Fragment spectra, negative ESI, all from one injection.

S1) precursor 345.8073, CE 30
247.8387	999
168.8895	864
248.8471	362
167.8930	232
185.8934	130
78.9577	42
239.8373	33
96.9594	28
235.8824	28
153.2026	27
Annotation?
Reads as inorganic or metal-containing ion. The spectrum may be mixed. RT = 66 s

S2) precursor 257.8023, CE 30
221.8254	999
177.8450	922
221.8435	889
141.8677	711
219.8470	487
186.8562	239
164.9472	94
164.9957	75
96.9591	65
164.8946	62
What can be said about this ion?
Reads as inorganic or metal-containing ion. RT = 69 s

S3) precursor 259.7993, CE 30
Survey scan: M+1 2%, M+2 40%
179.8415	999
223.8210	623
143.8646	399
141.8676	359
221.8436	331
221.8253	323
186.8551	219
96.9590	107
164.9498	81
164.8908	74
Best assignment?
Reads as inorganic or metal-containing ion. RT = 69 s

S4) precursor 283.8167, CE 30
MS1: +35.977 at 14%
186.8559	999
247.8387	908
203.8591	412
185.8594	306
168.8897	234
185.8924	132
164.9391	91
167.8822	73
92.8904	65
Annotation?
Reads as inorganic or metal-containing ion. RT = 70 s

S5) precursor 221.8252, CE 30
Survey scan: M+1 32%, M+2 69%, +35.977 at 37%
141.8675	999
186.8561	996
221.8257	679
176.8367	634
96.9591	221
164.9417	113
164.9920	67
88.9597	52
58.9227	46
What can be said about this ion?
Reads as inorganic or metal-containing ion. RT = 73 s

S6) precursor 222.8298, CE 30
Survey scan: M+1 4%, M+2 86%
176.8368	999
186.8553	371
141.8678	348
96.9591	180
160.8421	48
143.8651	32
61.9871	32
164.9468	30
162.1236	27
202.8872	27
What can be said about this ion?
Reads as inorganic or metal-containing ion. RT = 82 s

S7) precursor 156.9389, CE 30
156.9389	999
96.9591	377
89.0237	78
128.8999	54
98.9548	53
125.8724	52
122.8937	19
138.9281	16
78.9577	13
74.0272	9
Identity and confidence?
Reads as inorganic or metal-containing ion. RT = 85 s

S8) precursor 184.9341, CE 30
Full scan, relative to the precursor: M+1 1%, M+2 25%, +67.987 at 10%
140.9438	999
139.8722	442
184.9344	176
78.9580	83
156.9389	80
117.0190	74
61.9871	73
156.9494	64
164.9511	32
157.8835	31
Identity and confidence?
Reads as inorganic or metal-containing ion. RT = 89 s

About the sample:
Organism: Homo sapiens
MS platform: Thermo Q Exactive Orbitrap
Run details: method: negative mode, reversed phase; time: 24 h; strain: T24 bladder cancer cell line; material: cultured cells; treatment: Hypoxia plus glucose restriction; chromatography: Reversed phase; Acquity UPLC HSS T3 (150 x 2.1mm,1.8um)
Title: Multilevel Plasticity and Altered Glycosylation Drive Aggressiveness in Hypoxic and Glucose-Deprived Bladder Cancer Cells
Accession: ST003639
